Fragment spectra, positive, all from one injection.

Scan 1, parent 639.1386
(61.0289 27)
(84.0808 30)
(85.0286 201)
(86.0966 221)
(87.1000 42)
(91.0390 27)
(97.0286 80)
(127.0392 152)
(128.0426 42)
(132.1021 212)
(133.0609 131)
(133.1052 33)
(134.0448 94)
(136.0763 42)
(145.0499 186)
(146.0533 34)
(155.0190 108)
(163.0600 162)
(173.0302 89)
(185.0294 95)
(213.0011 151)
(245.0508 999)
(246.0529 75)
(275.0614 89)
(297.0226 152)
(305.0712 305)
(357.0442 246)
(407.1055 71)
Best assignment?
Fragments with one fitting formula: 145.0499 C6H9O4+, 132.1021 C6H14NO2+, 127.0392 C6H7O3+, 97.0286 C5H5O2+, 86.0966 C5H12N+, 85.0286 C4H5O2+. Possible markers: 86.0966 (leucine or isoleucine immonium). Formula: undetermined. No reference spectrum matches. RT 0.3 min.

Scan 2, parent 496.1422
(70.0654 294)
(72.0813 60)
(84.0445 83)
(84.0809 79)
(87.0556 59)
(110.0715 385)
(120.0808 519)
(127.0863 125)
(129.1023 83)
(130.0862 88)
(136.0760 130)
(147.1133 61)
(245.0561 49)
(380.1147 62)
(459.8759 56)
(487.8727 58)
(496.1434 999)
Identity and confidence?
Fragments with one fitting formula: 147.1133 C6H15N2O2+, 136.0760 C8H10NO+, 130.0862 C6H12NO2+, 120.0808 C8H10N+, 110.0715 C5H8N3+, 87.0556 C3H7N2O+, 84.0809 C5H10N+, 84.0445 C4H6NO+, 72.0813 C4H10N+, 70.0654 C4H8N+. Possible markers: 136.0760 (tyrosine immonium), 120.0808 (phenylalanine immonium), 110.0715 (histidine immonium). Formula: undetermined. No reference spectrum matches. RT 1.0 min.

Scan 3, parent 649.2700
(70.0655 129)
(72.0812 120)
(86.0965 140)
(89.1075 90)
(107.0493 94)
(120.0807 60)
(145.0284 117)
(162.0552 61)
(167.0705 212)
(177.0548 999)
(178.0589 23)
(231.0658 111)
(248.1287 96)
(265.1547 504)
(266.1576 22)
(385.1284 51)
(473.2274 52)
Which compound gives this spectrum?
Fragments with one fitting formula: 120.0807 C8H10N+, 107.0493 C7H7O+, 89.1075 C4H13N2+, 86.0965 C5H12N+, 72.0812 C4H10N+, 70.0655 C4H8N+. Formula: undetermined. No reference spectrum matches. RT 3.7 min.

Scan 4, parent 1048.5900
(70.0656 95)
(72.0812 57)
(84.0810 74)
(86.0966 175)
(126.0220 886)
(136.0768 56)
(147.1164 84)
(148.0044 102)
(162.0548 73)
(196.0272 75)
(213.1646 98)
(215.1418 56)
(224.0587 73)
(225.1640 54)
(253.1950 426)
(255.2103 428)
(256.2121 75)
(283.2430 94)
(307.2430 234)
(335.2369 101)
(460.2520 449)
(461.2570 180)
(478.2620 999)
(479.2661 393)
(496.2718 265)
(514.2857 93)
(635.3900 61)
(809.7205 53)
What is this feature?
Fragments with one fitting formula: 147.1164 C11H15+, 86.0966 C5H12N+, 84.0810 C5H10N+, 72.0812 C4H10N+, 70.0656 C4H8N+. Possible markers: 86.0966 (leucine or isoleucine immonium). Formula: undetermined. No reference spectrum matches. RT 3.8 min.

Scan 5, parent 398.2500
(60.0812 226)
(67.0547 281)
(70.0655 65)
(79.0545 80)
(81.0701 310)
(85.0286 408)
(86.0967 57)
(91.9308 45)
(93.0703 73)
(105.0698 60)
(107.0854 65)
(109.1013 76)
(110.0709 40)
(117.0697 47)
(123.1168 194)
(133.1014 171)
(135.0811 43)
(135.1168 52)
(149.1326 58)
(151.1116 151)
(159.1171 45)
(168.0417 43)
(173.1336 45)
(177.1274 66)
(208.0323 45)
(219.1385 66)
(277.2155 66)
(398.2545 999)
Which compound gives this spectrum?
Fragments with one fitting formula: 159.1171 C12H15+, 151.1116 C10H15O+, 149.1326 C11H17+, 135.1168 C10H15+, 135.0811 C9H11O+, 133.1014 C10H13+, 123.1168 C9H15+, 117.0697 C9H9+, 110.0709 C5H8N3+, 109.1013 C8H13+, 107.0854 C8H11+, 105.0698 C8H9+, 93.0703 C7H9+, 86.0967 C5H12N+, 85.0286 C4H5O2+, 81.0701 C6H9+, 79.0545 C6H7+, 70.0655 C4H8N+, 67.0547 C5H7+, 60.0812 C3H10N+. Possible markers: 85.0286 (the acylcarnitine marker), 70.0655 (proline immonium). Formula: undetermined. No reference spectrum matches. RT 4.0 min.

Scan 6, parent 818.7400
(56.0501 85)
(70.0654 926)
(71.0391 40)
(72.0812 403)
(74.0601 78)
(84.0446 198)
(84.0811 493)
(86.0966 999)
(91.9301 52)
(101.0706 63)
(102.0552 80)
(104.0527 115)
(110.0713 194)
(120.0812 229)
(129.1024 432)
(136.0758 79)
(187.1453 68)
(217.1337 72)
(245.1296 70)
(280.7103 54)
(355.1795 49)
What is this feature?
Fragments with one fitting formula: 136.0758 C8H10NO+, 120.0812 C8H10N+, 110.0713 C5H8N3+, 102.0552 C4H8NO2+, 101.0706 C4H9N2O+, 86.0966 C5H12N+, 84.0811 C5H10N+, 84.0446 C4H6NO+, 74.0601 C3H8NO+, 72.0812 C4H10N+, 70.0654 C4H8N+, 56.0501 C3H6N+. Possible markers: 120.0812 (phenylalanine immonium), 110.0713 (histidine immonium), 86.0966 (leucine or isoleucine immonium). Formula: undetermined. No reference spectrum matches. RT 4.1 min.

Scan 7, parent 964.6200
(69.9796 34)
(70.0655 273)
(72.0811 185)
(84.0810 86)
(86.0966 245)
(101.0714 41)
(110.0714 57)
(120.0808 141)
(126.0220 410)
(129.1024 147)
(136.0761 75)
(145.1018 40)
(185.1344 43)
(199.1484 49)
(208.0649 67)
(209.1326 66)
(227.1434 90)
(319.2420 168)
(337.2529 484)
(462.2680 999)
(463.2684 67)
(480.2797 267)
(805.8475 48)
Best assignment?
Fragments with one fitting formula: 136.0761 C8H10NO+, 120.0808 C8H10N+, 110.0714 C5H8N3+, 86.0966 C5H12N+, 84.0810 C5H10N+, 72.0811 C4H10N+, 70.0655 C4H8N+. Possible markers: 86.0966 (leucine or isoleucine immonium), 70.0655 (proline immonium). Formula: undetermined. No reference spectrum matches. RT 4.1 min.

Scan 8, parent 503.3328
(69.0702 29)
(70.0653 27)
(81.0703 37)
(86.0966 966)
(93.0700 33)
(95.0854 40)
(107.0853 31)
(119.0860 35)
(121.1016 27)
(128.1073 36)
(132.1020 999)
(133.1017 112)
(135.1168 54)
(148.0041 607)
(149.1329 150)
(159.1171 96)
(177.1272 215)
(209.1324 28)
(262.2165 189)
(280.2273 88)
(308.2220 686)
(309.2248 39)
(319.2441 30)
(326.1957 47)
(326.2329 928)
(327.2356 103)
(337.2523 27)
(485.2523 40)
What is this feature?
Fragments with one fitting formula: 159.1171 C12H15+, 149.1329 C11H17+, 135.1168 C10H15+, 133.1017 C10H13+, 132.1020 C6H14NO2+, 86.0966 C5H12N+. Possible markers: 86.0966 (leucine or isoleucine immonium). Tentative formulas, best first: C25H47N2O8+ (83% of fragment height). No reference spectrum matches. RT 4.2 min.

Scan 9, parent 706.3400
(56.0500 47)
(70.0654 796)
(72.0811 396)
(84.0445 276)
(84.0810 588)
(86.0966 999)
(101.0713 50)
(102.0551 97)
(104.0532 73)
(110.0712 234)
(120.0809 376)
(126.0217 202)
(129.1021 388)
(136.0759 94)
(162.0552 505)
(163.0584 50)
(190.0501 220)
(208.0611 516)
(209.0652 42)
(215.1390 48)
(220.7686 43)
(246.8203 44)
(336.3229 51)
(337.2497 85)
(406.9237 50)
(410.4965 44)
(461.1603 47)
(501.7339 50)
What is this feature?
Fragments with one fitting formula: 136.0759 C8H10NO+, 120.0809 C8H10N+, 110.0712 C5H8N3+, 102.0551 C4H8NO2+, 101.0713 C4H9N2O+, 86.0966 C5H12N+, 84.0810 C5H10N+, 84.0445 C4H6NO+, 72.0811 C4H10N+, 70.0654 C4H8N+. Possible markers: 120.0809 (phenylalanine immonium), 110.0712 (histidine immonium), 86.0966 (leucine or isoleucine immonium). Formula: undetermined. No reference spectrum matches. RT 4.4 min.

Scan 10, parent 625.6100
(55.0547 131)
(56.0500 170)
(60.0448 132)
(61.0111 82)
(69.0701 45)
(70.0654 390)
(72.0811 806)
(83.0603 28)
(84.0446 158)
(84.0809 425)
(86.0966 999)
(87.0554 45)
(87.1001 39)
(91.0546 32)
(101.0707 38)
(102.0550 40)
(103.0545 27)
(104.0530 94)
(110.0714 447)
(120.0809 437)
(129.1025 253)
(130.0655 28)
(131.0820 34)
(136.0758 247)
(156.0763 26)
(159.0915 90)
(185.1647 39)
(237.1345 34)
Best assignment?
Fragments with one fitting formula: 159.0915 C10H11N2+, 136.0758 C8H10NO+, 120.0809 C8H10N+, 110.0714 C5H8N3+, 86.0966 C5H12N+, 84.0809 C5H10N+, 84.0446 C4H6NO+, 72.0811 C4H10N+, 70.0654 C4H8N+, 60.0448 C2H6NO+, 56.0500 C3H6N+, 55.0547 C4H7+. Possible markers: 136.0758 (tyrosine immonium), 120.0809 (phenylalanine immonium), 110.0714 (histidine immonium). Formula: undetermined. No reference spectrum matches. RT 4.8 min.

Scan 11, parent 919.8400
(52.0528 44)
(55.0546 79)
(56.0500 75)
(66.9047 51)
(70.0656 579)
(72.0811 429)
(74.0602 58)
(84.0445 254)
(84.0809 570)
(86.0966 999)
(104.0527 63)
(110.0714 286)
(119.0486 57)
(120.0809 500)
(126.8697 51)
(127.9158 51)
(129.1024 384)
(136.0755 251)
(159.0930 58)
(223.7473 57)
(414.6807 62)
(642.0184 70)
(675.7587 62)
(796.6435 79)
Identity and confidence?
Fragments with one fitting formula: 120.0809 C8H10N+, 110.0714 C5H8N3+, 86.0966 C5H12N+, 84.0809 C5H10N+, 84.0445 C4H6NO+, 74.0602 C3H8NO+, 72.0811 C4H10N+, 70.0656 C4H8N+, 56.0500 C3H6N+, 55.0546 C4H7+. Possible markers: 120.0809 (phenylalanine immonium), 110.0714 (histidine immonium), 86.0966 (leucine or isoleucine immonium). Formula: undetermined. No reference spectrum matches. RT 5.3 min.

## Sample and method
Species: Mus musculus
Instrument: Q Exactive
Study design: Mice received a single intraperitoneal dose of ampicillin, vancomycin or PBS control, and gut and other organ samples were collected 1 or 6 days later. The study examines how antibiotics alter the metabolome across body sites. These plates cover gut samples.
Extract: methanol-water (1:1)
Material: ileum
Method: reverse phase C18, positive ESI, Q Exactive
Data set: ABX 3D Mouse Plates 1-16
Keywords: 3DMouse
